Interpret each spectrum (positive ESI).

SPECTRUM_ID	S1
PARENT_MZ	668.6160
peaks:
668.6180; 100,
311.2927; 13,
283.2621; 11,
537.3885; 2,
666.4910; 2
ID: Tentative composition C41H82NO5+. RT 7.3 min.
Peak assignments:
- 283.2621: C18H35O2+
- 311.2927: C20H39O2+
- 668.6180: C41H82NO5+ precursor

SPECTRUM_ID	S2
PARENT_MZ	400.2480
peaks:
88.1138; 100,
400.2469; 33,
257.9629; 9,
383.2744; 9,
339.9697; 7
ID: Small ions: 88.1138 C5H14N+. Tentative formulas, best first: C24H34NO4+, score 0.26. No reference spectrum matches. RT 7.4 min.

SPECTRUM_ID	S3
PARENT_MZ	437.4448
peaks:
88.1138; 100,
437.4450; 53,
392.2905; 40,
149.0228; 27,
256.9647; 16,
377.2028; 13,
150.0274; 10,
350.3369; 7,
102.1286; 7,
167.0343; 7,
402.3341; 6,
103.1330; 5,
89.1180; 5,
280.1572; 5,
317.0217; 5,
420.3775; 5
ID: Small ions: 102.1286 C6H16N+, 88.1138 C5H14N+. No formula scored well. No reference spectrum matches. RT 9.8 min.

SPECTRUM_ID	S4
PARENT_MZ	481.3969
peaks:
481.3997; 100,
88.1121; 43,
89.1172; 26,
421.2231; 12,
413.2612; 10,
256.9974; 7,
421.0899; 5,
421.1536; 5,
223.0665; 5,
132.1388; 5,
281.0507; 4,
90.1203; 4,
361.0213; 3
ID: Small ions: 132.1388 C7H18NO+, 88.1121 C5H14N+. No formula scored well. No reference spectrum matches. RT 6.6 min.

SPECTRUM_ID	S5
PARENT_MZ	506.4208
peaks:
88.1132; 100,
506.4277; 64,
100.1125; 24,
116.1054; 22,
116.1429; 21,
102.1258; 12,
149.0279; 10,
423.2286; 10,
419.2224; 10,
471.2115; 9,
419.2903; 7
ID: Small ions: 116.1429 C7H18N+, 100.1125 C6H14N+, 88.1132 C5H14N+. Tentative formulas, best first: C31H56NO4+, score 0.42. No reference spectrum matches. RT 6.6 min.

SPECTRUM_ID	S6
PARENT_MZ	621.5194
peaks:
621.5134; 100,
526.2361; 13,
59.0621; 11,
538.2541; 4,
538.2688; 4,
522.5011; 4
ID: The ion is C37H69N2O5+. Another ion of the same compound would help confirm this. RT 6.8 min.

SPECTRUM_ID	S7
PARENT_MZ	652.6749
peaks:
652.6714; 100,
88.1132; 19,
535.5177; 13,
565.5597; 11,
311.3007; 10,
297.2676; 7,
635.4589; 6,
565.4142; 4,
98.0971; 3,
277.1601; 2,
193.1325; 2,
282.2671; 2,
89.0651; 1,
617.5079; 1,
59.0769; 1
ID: Small ions: 98.0971 C6H12N+, 88.1132 C5H14N+. No formula scored well. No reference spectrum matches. RT 7.8 min.

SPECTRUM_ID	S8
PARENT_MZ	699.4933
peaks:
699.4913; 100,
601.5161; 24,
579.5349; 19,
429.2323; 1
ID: Likely formula C37H73O8P ([M+Na]+, ion C37H73NaO8P+). Class: Glycerophospholipids. (p = 0.80). RT 7.8 min.
Peak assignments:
- 579.5349: C35H72NaO4+
- 601.5161: C37H70NaO4+ (loss of H3PO4)
- 699.4913: C37H73NaO8P+ precursor

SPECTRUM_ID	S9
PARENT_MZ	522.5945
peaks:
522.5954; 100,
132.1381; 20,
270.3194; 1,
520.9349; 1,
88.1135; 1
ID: Tentative composition C36H76N+. RT 7.4 min.

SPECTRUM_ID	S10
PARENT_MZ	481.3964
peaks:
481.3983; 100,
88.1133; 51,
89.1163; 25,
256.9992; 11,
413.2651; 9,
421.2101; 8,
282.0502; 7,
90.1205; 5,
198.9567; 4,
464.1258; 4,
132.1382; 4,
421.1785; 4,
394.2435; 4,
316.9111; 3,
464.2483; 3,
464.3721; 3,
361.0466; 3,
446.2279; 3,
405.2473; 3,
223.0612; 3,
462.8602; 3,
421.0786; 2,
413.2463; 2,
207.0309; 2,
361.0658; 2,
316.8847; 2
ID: Tentative composition C28H53N2O4+. Another ion of the same compound would help confirm this. RT 8.0 min.

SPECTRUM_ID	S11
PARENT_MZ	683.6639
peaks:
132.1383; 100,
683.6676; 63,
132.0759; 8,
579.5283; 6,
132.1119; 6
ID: Small ions: 132.1383 C7H18NO+, 132.1119 C5H14N3O+. No formula scored well. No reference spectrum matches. RT 7.1 min.

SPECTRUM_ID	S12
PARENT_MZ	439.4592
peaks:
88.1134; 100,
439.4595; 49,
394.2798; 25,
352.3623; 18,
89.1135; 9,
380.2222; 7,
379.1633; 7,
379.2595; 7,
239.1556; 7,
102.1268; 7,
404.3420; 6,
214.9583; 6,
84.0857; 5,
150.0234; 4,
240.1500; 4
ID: Small ions: 102.1268 C6H16N+, 88.1134 C5H14N+. No formula scored well. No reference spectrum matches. RT 7.7 min.

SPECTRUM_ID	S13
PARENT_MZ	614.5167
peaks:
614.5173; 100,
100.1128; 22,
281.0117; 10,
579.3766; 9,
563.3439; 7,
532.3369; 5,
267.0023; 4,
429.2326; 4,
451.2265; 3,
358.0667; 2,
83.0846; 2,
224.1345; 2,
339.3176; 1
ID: Small ions: 100.1128 C6H14N+, 83.0846 C6H11+. No formula scored well. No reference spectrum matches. RT 7.6 min.

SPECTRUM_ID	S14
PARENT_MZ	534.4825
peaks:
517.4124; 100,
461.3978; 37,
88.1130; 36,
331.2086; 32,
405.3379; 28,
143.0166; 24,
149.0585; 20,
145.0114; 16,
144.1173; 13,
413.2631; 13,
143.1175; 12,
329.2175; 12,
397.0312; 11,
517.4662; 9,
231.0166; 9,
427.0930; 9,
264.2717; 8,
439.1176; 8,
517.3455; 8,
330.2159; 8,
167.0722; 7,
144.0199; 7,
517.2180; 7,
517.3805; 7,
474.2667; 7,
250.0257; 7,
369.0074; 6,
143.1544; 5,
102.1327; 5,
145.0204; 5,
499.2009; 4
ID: Small ions: 143.1544 C8H19N2+, 88.1130 C5H14N+. No formula scored well. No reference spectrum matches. RT 7.9 min.

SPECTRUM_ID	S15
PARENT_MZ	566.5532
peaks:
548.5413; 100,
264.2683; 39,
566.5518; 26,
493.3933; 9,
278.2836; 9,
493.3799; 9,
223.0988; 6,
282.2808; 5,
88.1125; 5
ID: Likely formula C36H71NO3 ([M+H]+, ion C36H72NO3+). Class: Sphingolipids. (p = 0.90). RT 7.4 min.
Peak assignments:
- 88.1125: C5H14N+
- 264.2683: C18H34N+
- 278.2836: C19H36N+
- 282.2808: C18H36NO+
- 548.5413: C36H70NO2+ (loss of H2O)
- 566.5518: C36H72NO3+ precursor

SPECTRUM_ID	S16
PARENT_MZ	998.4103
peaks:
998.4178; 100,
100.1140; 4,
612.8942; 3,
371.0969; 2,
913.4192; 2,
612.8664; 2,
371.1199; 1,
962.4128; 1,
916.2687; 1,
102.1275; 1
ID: Small ions: 102.1275 C6H16N+, 100.1140 C6H14N+. No formula scored well. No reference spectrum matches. RT 10.5 min.

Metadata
Organism or sample type: Rattus norvegicus
Study design: Plasma metabolomics of rats selected for high or low response to training (HRT, LRT) or high or low intrinsic running capacity (HCR, LCR). Aged rats were trained or left untrained, and young, mature and old animals were compared.
Sample: method: RP LC-QTOF; material: lipid standards
Data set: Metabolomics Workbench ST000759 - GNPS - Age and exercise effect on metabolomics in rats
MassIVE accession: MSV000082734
